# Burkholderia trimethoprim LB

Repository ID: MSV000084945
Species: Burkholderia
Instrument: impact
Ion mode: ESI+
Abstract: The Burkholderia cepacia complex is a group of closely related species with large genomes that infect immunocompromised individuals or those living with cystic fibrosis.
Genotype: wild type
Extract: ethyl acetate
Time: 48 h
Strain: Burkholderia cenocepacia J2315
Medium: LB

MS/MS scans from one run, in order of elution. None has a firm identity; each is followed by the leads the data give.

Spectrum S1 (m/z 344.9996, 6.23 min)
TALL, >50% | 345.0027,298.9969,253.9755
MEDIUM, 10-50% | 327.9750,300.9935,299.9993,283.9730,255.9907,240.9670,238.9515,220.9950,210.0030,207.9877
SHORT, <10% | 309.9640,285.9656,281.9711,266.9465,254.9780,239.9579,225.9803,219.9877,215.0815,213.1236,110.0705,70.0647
Neutral losses: NH3 to 327.9750, CH2O2 to 298.9969.

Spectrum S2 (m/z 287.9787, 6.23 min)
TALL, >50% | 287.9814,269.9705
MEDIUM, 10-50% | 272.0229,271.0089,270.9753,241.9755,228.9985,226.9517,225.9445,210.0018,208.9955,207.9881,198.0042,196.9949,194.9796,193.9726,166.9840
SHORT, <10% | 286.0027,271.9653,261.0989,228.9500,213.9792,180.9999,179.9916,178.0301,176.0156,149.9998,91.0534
Neutral losses: H2O to 269.9705, CH2O2 to 241.9755.

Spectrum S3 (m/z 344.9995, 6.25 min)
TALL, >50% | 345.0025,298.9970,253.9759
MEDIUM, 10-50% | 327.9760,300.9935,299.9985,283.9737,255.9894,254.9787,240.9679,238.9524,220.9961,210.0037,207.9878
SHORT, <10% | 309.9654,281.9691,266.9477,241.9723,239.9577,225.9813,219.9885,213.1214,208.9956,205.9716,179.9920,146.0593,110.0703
Ranked ion formulas (unconfirmed): C13H11Cl2N2O5+ (score 0.26, explains 82%); C12H11ClN2O6P+ (score 0.16, explains 82%). Neutral losses: NH3 to 327.9760, CH2O2 to 298.9970. Low-mass fragments fit 110.0703 C5H8N3+.

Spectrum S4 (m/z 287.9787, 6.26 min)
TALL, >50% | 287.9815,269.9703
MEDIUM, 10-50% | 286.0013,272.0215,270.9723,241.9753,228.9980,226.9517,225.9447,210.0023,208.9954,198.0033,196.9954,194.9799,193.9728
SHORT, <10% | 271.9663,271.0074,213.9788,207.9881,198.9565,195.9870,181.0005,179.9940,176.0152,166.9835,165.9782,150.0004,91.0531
Neutral losses: H2O to 269.9703, CH2O2 to 241.9753.

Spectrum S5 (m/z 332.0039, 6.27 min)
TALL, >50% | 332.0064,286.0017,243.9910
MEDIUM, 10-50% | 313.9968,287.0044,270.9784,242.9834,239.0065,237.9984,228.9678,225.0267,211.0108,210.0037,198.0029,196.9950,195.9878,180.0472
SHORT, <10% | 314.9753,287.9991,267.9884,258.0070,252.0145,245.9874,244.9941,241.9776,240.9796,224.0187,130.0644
Ranked ion formulas (unconfirmed): C11H10NO9S+ (score 0.51, explains 75%). Top candidate: [M+H]+ of C11H9NO9S. If C11H10NO9S+: main product ions: 313.9968 C11H8NO8S+, 286.0017 C10H8NO7S+, 258.0070 C9H8NO6S+, 245.9874 C7H4NO9+, 243.9910 C8H6NO6S+, 240.9796 C9H5O6S+, 224.0187 C9H6NO6+, 198.0029 C7H4NO6+, 130.0644 C9H8N+. Neutral losses: CH2O2 to 286.0017.

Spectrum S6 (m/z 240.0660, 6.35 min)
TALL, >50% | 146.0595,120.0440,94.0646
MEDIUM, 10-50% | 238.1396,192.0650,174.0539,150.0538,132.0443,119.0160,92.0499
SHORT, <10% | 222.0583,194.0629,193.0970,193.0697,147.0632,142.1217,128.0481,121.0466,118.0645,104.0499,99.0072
Tentatively Thiobutacin, CSC(CC(=O)c1ccccc1N)C(=O)O (C11H13NO3S, [M+H]+). Confidence 0.69.
Possible structures for C11H13NO3S [M+H]+ (probability): 69% Thiobutacin, CSC(CC(=O)c1ccccc1N)C(=O)O; 6% 4-anilino-2-methylsulfanyl-4-oxobutanoic acid, CSC(CC(=O)Nc1ccccc1)C(=O)O; 25% not listed
Peak assignments: m/z 222.0583 C11H12NO2S+ (H2O lost); m/z 194.0629 C10H12NOS+ (CH2O2 lost); m/z 192.0650 C10H10NO3+ (CH4S lost); m/z 174.0539 C10H8NO2+ (CH6OS lost); m/z 150.0538 C8H8NO2+ (C3H6OS lost); m/z 146.0595 C9H8NO+ (C2H6O2S lost); m/z 132.0443 C8H6NO+ (C3H8O2S lost); m/z 120.0440 C7H6NO+ (C4H8O2S lost); m/z 119.0160 C4H7O2S+ (C7H7NO lost); m/z 118.0645 C8H8N+ (C3H6O3S lost); m/z 104.0499 C7H6N+ (C4H8O3S lost); m/z 99.0072 C4H3O3+ (C7H11NS lost); m/z 94.0646 C6H8N+ (C5H6O3S lost); m/z 92.0499 C6H6N+ (C5H8O3S lost)

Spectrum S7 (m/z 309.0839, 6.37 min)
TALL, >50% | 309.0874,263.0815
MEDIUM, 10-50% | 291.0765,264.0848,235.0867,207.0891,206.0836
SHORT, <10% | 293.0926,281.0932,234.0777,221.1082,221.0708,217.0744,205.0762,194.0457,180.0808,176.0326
[M+H]+ of C17H12N2O4, probably Flazin, O=C(O)c1cc2c([nH]c3ccccc32)c(-c2ccc(CO)o2)n1. Likely class: Harmala alkaloids. Confidence 0.80.
Possible structures for C17H12N2O4 [M+H]+ (probability): 80% Flazin, O=C(O)c1cc2c([nH]c3ccccc32)c(-c2ccc(CO)o2)n1; 20% not listed
Peak assignments: m/z 309.0874 C17H13N2O4+ precursor; m/z 291.0765 C17H11N2O3+ (H2O lost); m/z 263.0815 C16H11N2O2+ (CH2O2 lost); m/z 235.0867 C15H11N2O+ (C2H2O3 lost); m/z 221.0708 C14H9N2O+ (C3H4O3 lost); m/z 206.0836 C14H10N2+•; m/z 205.0762 C14H9N2+ (C3H4O4 lost); m/z 180.0808 C13H10N+ (C4H3NO4 lost)

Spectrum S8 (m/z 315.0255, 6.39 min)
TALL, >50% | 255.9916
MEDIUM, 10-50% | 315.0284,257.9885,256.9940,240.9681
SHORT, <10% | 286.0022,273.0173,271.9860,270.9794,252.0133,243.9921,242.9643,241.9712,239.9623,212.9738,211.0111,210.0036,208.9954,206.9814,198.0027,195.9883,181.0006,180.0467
Ion formula probably C12H15N2O2S3+. Another ion of the same compound would help confirm this. Confidence 0.59.
Peak assignments: m/z 315.0284 C12H15N2O2S3+ precursor; m/z 286.0022 C11H12NO2S3+ (CH3N lost); m/z 271.9860 C10H10NO2S3+ (C2H5N lost); m/z 255.9916 C10H10NOS3+ (C2H5NO lost); m/z 243.9921 C9H10NOS3+ (C3H5NO lost); m/z 240.9681 C9H7NOS3+•; m/z 210.0036 C9H8NOS2+ (C3H7NOS lost)

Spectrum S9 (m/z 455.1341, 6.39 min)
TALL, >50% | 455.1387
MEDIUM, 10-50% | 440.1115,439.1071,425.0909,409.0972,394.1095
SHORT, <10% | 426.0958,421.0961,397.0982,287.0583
Ranked ion formulas (unconfirmed): C22H23N4O5S+ (score 0.22, explains 79%); C17H27O14+ (score 0.17, explains 72%).

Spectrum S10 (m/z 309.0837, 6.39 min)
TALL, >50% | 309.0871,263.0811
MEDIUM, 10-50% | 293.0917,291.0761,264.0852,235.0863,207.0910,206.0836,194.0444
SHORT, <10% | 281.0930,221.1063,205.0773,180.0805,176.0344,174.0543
[M+H]+ of C17H12N2O4, probably Flazin, O=C(O)c1cc2c([nH]c3ccccc32)c(-c2ccc(CO)o2)n1. Likely class: Harmala alkaloids. Confidence 0.79.
Possible structures for C17H12N2O4 [M+H]+ (probability): 79% Flazin, O=C(O)c1cc2c([nH]c3ccccc32)c(-c2ccc(CO)o2)n1; 21% not listed
Peak assignments: m/z 309.0871 C17H13N2O4+ precursor; m/z 291.0761 C17H11N2O3+ (H2O lost); m/z 263.0811 C16H11N2O2+ (CH2O2 lost); m/z 235.0863 C15H11N2O+ (C2H2O3 lost); m/z 221.1063 C15H13N2+ (C2O4 lost); m/z 207.0910 C14H11N2+ (C3H2O4 lost); m/z 206.0836 C14H10N2+•; m/z 194.0444 C9H8NO4+ (C8H5N lost); m/z 180.0805 C13H10N+ (C4H3NO4 lost); m/z 176.0344 C9H6NO3+ (C8H7NO lost); m/z 174.0543 C10H8NO2+ (C7H5NO2 lost)

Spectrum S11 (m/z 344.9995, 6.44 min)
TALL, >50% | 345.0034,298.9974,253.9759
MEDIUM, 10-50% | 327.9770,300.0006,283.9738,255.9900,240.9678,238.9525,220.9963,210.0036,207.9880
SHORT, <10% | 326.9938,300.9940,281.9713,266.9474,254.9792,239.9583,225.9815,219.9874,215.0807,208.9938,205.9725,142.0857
Ranked ion formulas (unconfirmed): C13H11Cl2N2O5+ (score 0.15, explains 91%). Neutral losses: CH2O2 to 298.9974.

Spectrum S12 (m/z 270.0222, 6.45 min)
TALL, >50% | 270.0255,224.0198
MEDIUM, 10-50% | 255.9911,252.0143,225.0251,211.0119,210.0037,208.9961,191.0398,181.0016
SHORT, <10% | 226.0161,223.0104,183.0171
Ranked ion formulas (unconfirmed): C11H12NO3S2+ (score 0.76, explains 75%). Top candidate: [M+H]+ of C11H11NO3S2. If C11H12NO3S2+: fragment formulas: 252.0143 C11H10NO2S2+, 224.0198 C10H10NOS2+, 210.0037 C9H8NOS2+. Neutral losses: H2O to 252.0143, C2H4O2 to 210.0037.

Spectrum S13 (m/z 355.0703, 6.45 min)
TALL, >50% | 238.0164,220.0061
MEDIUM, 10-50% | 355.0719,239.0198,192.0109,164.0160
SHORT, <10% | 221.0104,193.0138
Ion formula probably C22H7N6+. May be an in-source fragment.

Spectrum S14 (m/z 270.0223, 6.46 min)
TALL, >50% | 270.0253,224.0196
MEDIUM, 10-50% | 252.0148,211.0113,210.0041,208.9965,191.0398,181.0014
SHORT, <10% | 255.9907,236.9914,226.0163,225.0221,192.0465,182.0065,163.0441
Ranked ion formulas (unconfirmed): C11H12NO3S2+ (score 0.80, explains 85%). Top candidate: [M+H]+ of C11H11NO3S2. If C11H12NO3S2+: main product ions: 252.0148 C11H10NO2S2+, 224.0196 C10H10NOS2+, 210.0041 C9H8NOS2+, 192.0465 C10H10NOS+. Neutral losses: CH2O2 to 224.0196, C2H4O2 to 210.0041.

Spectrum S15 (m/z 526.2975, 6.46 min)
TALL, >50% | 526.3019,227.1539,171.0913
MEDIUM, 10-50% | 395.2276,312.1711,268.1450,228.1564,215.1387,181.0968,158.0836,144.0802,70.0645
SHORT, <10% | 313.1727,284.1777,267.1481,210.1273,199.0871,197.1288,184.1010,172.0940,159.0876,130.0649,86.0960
Ion formula probably C28H40N5O5+. Confidence 0.66.
Possible structures for C28H39N5O5 [M+H]+ (probability): 11% CC(C)CC1NC(C(=O)NCC(=O)N2CCCC2C(=O)NC(C(=O)O)C(C)C)Cc2c[nH]c3cccc1c23 (in silico); 89% not listed
Peak assignments: m/z 526.3019 C28H40N5O5+ precursor; m/z 395.2276 C19H31N4O5+ (C9H9N lost); m/z 268.1450 C18H20O2+•; m/z 267.1481 C17H19N2O+; m/z 227.1539 C15H19N2+; m/z 215.1387 C10H19N2O3+; m/z 210.1273 C15H16N+; m/z 197.1288 C10H17N2O2+; m/z 181.0968 C9H13N2O2+; m/z 171.0913 C11H11N2+; m/z 158.0836 C10H10N2+•; m/z 144.0802 C10H10N+; m/z 130.0649 C9H8N+; m/z 86.0960 C5H12N+; m/z 70.0645 C4H8N+

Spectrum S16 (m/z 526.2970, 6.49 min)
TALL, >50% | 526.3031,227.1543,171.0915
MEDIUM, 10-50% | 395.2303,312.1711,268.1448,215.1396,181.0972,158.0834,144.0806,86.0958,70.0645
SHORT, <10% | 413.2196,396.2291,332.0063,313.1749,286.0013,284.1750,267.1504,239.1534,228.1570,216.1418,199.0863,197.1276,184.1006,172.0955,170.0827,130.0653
Ion formula probably C28H40N5O5+. Confidence 0.66.
Possible structures for C28H39N5O5 [M+H]+ (probability): 11% CC(C)CC1NC(C(=O)NCC(=O)N2CCCC2C(=O)NC(C(=O)O)C(C)C)Cc2c[nH]c3cccc1c23 (in silico); 89% not listed
Peak assignments: m/z 526.3031 C28H40N5O5+ precursor; m/z 284.1750 C17H22N3O+; m/z 239.1534 C16H19N2+; m/z 227.1543 C15H19N2+; m/z 199.0863 C12H11N2O+; m/z 197.1276 C10H17N2O2+; m/z 181.0972 C9H13N2O2+; m/z 171.0915 C11H11N2+; m/z 158.0834 C10H10N2+•; m/z 144.0806 C10H10N+; m/z 130.0653 C9H8N+; m/z 86.0958 C5H12N+; m/z 70.0645 C4H8N+

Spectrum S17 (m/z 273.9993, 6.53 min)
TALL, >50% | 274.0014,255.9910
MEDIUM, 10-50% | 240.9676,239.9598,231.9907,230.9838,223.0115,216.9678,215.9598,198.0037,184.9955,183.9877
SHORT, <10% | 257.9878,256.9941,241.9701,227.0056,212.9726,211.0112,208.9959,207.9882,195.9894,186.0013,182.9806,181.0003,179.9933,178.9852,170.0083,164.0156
[M+H]+ of C10H11NO2S3, probably 7-hydroxy-5,8-bis(methylsulanyl)-4H-1,4-benzothiazin-3-one, CSc1cc(O)c(SC)c2c1NC(=O)CS2. Likely class: Benzothiazines. Confidence 0.84.
Possible structures for C10H11NO2S3 [M+H]+ (probability): 84% 7-hydroxy-5,8-bis(methylsulanyl)-4H-1,4-benzothiazin-3-one, CSc1cc(O)c(SC)c2c1NC(=O)CS2; 16% not listed
Peak assignments: m/z 274.0014 C10H12NO2S3+ precursor; m/z 255.9910 C10H10NOS3+ (H2O lost); m/z 240.9676 C9H7NOS3+•; m/z 239.9598 C9H6NOS3+ (CH6O lost); m/z 231.9907 C8H10NOS3+ (C2H2O lost); m/z 230.9838 C8H9NOS3+•; m/z 223.0115 C10H9NOS2+•; m/z 216.9678 C7H7NOS3+•; m/z 215.9598 C7H6NOS3+ (C3H6O lost); m/z 211.0112 C9H9NOS2+•; m/z 207.9882 C9H6NOS2+ (CH6OS lost); m/z 198.0037 C8H8NOS2+ (C2H4OS lost); m/z 184.9955 C7H7NOS2+•; m/z 183.9877 C7H6NOS2+ (C3H6OS lost); m/z 181.0003 C8H7NS2+•; m/z 179.9933 C8H6NS2+ (C2H6O2S lost); m/z 170.0083 C7H8NS2+ (C3H4O2S lost); m/z 164.0156 C8H6NOS+ (C2H6OS2 lost)

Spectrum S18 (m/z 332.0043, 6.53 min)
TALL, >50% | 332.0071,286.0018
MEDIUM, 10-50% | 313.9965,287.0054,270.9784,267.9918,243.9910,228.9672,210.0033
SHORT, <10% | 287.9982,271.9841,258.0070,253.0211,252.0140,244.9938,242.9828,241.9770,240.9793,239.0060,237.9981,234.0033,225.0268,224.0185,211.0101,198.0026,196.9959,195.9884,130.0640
Neutral losses: H2O to 313.9965, CH2O2 to 286.0018.

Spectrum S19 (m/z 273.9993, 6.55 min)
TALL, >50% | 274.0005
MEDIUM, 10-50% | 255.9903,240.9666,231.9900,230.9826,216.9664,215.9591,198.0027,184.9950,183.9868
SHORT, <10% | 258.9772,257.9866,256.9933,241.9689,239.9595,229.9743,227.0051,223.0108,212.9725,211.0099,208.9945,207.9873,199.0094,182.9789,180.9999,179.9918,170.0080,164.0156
The ion is C10H12NO2S3+.
